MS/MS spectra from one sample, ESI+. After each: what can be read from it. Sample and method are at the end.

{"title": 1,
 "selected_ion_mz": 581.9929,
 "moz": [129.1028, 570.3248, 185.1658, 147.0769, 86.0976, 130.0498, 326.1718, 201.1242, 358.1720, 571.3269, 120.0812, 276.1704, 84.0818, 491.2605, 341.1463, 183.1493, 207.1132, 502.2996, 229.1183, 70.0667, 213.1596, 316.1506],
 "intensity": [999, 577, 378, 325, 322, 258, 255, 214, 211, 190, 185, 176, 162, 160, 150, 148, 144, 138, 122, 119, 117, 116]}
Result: By mass alone: 147.0769 C5H11N2O3+, 130.0498 C5H8NO3+, 129.1028 C6H13N2O+, 120.0812 C8H10N+, 84.0818 C5H10N+. No formula scored well. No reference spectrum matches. Observed at 243 s.

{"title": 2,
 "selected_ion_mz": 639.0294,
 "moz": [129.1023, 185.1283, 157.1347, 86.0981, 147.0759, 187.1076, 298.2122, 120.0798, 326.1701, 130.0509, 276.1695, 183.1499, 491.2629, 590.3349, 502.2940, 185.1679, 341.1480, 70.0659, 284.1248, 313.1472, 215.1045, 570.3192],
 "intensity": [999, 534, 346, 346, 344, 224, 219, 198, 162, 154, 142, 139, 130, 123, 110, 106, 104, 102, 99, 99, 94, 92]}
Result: By mass alone: 157.1347 C8H17N2O+, 130.0509 C5H8NO3+, 70.0659 C4H8N+. No formula scored well. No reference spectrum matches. Observed at 252 s.

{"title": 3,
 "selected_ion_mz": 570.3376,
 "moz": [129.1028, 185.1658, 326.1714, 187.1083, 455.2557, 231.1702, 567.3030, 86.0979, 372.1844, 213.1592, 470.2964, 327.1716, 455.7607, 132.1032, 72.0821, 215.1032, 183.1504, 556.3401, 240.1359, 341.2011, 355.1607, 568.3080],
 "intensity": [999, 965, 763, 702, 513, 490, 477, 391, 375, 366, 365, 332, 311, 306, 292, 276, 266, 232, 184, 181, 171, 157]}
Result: By mass alone: 129.1028 C6H13N2O+. No formula scored well. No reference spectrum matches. Observed at 254 s.

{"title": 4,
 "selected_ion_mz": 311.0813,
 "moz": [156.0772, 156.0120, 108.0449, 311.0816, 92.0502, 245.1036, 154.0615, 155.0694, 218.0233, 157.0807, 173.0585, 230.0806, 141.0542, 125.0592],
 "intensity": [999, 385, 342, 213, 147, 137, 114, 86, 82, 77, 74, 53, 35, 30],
 "ion": ["C6H10N3O2+ (*Nc1cc(OC)nc(OC)n1)", "C6H6NO2S+ (*S(=O)(=O)c1ccc(N)cc1)", "C6H6NO+", "precursor", "C6H6N+ (*c1ccc(N)cc1)", "C12H13N4O2+ (H2O2S lost)", "C6H8N3O2+ (*Nc1cc(OC)nc(OC)n1)", "", "C6H8N3O4S+ (*S(=O)(=O)Nc1cc(OC)nc(OC)n1)", "", "", "", "", ""]}
Result: Likely Sulfadimethoxine, COc1cc(NS(=O)(=O)c2ccc(N)cc2)nc(OC)n1 (C12H14N4O4S, [M+H]+). Likely class: Benzene and substituted derivatives. Observed at 261 s.
Candidates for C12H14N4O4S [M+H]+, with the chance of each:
- Sulfadimethoxine, COc1cc(NS(=O)(=O)c2ccc(N)cc2)nc(OC)n1, p=0.79
- sulphamoprine, COc1cc(OC)nc(NS(=O)(=O)c2ccc(N)cc2)n1, p=0.09
- Sulfadoxine, COc1ncnc(NS(=O)(=O)c2ccc(N)cc2)c1OC, p=0.05
- something else, p=0.07

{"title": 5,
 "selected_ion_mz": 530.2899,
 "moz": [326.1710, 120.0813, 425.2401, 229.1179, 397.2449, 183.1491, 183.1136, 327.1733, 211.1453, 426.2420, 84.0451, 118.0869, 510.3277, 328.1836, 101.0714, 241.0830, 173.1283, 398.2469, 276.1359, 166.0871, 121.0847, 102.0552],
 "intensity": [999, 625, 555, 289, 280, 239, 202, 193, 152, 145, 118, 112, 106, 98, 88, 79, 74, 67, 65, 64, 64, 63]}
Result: By mass alone: 120.0813 C8H10N+, 118.0869 C5H12NO2+, 102.0552 C4H8NO2+, 101.0714 C4H9N2O+, 84.0451 C4H6NO+. No formula scored well. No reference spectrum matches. Observed at 280 s.

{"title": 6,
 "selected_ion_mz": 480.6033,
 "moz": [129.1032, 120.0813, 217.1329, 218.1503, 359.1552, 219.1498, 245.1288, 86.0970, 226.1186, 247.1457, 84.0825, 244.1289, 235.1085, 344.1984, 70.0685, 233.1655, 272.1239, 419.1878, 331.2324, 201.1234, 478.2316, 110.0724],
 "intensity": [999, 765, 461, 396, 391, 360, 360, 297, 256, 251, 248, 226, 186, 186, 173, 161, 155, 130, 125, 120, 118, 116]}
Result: By mass alone: 129.1032 C6H13N2O+, 120.0813 C8H10N+, 86.0970 C5H12N+. No formula scored well. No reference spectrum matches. Observed at 283 s.

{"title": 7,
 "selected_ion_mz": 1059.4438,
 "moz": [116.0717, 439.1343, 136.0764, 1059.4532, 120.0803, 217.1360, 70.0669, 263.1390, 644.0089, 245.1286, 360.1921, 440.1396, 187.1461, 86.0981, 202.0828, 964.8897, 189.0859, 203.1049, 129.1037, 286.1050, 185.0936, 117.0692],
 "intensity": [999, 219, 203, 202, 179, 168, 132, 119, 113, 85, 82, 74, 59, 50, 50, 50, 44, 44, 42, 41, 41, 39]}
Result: By mass alone: 136.0764 C8H10NO+, 116.0717 C5H10NO2+. No formula scored well. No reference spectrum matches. Observed at 286 s.

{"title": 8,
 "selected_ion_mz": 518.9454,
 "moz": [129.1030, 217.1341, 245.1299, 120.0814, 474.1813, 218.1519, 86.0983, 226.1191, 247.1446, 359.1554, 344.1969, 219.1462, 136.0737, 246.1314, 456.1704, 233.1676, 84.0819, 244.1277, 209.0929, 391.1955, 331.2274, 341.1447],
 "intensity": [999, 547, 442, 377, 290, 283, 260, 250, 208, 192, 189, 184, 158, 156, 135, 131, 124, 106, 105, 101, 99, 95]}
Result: By mass alone: 129.1030 C6H13N2O+, 120.0814 C8H10N+, 84.0819 C5H10N+. No formula scored well. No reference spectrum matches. Observed at 288 s.

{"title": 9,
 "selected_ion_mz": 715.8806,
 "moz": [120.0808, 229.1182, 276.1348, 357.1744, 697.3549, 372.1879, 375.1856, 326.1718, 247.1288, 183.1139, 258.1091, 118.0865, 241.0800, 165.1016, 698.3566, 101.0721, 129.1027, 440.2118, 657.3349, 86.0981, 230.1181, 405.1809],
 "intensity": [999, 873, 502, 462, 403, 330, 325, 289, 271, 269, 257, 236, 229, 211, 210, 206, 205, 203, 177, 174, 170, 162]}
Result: By mass alone: 129.1027 C6H13N2O+, 120.0808 C8H10N+, 118.0865 C5H12NO2+. No formula scored well. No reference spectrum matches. Observed at 289 s.

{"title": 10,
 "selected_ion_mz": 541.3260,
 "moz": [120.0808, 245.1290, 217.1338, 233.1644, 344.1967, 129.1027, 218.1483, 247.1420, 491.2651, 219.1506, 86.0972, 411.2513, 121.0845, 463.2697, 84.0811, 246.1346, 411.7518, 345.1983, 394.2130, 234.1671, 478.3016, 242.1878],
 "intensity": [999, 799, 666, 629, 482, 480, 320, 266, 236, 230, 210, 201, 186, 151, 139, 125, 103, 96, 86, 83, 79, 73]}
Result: By mass alone: 129.1027 C6H13N2O+, 120.0808 C8H10N+, 86.0972 C5H12N+, 84.0811 C5H10N+. No formula scored well. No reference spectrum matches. Observed at 292 s.

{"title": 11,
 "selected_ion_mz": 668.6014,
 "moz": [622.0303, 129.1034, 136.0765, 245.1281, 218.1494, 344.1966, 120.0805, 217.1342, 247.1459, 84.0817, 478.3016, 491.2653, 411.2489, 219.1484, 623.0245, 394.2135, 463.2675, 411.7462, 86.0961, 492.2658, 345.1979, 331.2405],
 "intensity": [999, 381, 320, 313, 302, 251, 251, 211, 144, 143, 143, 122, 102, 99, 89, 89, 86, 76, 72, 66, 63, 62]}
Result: By mass alone: 136.0765 C8H10NO+, 129.1034 C6H13N2O+, 120.0805 C8H10N+, 86.0961 C5H12N+, 84.0817 C5H10N+. No formula scored well. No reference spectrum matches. Observed at 293 s.

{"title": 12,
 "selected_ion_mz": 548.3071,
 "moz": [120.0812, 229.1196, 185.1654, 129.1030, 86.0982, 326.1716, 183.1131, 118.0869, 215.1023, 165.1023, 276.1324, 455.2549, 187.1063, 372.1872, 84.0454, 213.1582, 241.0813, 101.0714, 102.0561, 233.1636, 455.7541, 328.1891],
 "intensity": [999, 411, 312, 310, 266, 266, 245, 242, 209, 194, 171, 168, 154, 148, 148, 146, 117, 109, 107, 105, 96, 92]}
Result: By mass alone: 129.1030 C6H13N2O+, 120.0812 C8H10N+, 118.0869 C5H12NO2+, 102.0561 C4H8NO2+, 101.0714 C4H9N2O+, 84.0454 C4H6NO+. No formula scored well. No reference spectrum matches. Observed at 300 s.

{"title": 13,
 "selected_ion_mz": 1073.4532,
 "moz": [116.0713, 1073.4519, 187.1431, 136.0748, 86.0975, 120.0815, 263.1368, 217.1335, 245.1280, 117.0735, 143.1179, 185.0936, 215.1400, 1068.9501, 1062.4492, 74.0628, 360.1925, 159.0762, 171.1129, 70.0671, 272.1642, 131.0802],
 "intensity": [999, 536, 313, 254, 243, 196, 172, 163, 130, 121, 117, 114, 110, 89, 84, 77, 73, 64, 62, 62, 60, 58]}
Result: By mass alone: 159.0762 C6H11N2O3+, 120.0815 C8H10N+, 116.0713 C5H10NO2+, 86.0975 C5H12N+. No formula scored well. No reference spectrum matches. Observed at 303 s.

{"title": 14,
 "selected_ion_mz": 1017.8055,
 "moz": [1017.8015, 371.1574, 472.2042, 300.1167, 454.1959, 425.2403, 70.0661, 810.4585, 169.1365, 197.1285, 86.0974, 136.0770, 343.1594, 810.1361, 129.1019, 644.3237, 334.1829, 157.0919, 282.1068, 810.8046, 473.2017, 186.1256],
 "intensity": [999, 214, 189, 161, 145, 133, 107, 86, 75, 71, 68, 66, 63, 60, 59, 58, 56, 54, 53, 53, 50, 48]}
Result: By mass alone: 86.0974 C5H12N+, 70.0661 C4H8N+. No formula scored well. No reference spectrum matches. Observed at 305 s.

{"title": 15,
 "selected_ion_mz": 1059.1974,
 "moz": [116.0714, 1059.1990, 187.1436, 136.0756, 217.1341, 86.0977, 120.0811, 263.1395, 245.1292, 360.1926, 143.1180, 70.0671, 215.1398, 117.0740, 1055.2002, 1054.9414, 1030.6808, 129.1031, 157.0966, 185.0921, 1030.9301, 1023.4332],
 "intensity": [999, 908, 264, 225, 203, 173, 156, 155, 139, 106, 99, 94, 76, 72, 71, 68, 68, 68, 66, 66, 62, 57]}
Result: By mass alone: 129.1031 C6H13N2O+, 120.0811 C8H10N+, 116.0714 C5H10NO2+. No formula scored well. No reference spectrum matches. Observed at 308 s.

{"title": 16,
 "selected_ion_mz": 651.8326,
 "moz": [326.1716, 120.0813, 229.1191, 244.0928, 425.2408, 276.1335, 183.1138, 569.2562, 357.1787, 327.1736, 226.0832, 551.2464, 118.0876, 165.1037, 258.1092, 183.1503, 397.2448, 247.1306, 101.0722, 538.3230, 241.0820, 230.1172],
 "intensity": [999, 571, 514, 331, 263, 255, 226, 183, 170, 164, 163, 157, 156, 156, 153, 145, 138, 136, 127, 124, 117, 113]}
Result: By mass alone: 120.0813 C8H10N+. No formula scored well. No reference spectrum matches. Observed at 310 s.

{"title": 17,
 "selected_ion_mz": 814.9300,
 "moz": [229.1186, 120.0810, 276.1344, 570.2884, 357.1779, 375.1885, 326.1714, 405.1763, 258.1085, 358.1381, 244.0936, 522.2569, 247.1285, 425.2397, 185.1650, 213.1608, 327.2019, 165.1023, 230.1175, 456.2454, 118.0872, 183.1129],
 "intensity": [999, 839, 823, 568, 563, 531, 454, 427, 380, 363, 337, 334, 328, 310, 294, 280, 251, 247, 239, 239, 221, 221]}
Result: By mass alone: 120.0810 C8H10N+, 118.0872 C5H12NO2+. No formula scored well. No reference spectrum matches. Observed at 316 s.

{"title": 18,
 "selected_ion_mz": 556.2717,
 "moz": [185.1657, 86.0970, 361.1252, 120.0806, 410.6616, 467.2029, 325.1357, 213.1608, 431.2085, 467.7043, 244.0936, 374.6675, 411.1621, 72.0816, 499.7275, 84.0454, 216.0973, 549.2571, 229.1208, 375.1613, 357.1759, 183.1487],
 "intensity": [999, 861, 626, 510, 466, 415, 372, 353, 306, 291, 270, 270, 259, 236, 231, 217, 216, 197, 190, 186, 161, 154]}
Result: By mass alone: 120.0806 C8H10N+, 86.0970 C5H12N+, 84.0454 C4H6NO+, 72.0816 C4H10N+. No formula scored well. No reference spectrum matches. Observed at 318 s.

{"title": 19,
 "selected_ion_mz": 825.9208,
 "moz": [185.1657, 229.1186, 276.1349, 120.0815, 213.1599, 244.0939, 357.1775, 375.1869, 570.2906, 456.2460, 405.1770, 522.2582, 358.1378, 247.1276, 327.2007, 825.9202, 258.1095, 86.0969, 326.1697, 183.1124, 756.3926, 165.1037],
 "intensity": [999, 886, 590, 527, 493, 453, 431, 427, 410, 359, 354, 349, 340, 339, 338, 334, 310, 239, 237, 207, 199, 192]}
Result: By mass alone: 120.0815 C8H10N+, 86.0969 C5H12N+. No formula scored well. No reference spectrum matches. Observed at 318 s.

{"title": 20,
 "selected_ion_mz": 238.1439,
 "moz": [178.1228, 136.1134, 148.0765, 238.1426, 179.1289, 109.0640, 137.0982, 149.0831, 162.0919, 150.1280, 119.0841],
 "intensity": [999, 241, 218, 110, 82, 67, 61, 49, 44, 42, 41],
 "ion": ["C11H16NO+ (C2H4O2 lost)", "C9H14N+ (C4H6O3 lost)", "C9H10NO+ (C4H10O2 lost)", "precursor", "", "", "", "", "C10H12NO+ (C3H8O2 lost)", "C10H16N+ (C3H4O3 lost)", ""]}
Result: Likely formula C13H19NO3 ([M+H]+, ion C13H20NO3+). Observed at 324 s.

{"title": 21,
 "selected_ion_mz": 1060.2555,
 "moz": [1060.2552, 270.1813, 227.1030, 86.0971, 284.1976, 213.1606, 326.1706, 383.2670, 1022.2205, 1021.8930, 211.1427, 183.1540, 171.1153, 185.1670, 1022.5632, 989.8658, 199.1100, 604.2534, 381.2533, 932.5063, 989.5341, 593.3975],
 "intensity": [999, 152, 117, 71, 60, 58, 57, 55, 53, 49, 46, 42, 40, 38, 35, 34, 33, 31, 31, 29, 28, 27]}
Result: By mass alone: 86.0971 C5H12N+. No formula scored well. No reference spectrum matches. Observed at 325 s.

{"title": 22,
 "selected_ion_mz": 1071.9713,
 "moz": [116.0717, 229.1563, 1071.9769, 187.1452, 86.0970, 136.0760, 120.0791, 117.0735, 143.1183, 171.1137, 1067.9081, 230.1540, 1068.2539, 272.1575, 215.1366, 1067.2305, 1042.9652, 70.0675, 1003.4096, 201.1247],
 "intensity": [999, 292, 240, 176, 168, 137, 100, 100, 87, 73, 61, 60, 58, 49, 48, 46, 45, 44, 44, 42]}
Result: By mass alone: 143.1183 C7H15N2O+, 116.0717 C5H10NO2+, 86.0970 C5H12N+. No formula scored well. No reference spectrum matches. Observed at 327 s.

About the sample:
Source given for the study: food metagenome
Mass spectrometer: maXis
Preparation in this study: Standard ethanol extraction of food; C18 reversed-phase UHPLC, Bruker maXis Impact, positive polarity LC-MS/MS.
Sample metadata: extract: ethanol; method: C18 RP-UHPLC, positive polarity, maXis Impact; material: food; food item: Potato
Data set: GFOP - Food - Plate9 complex
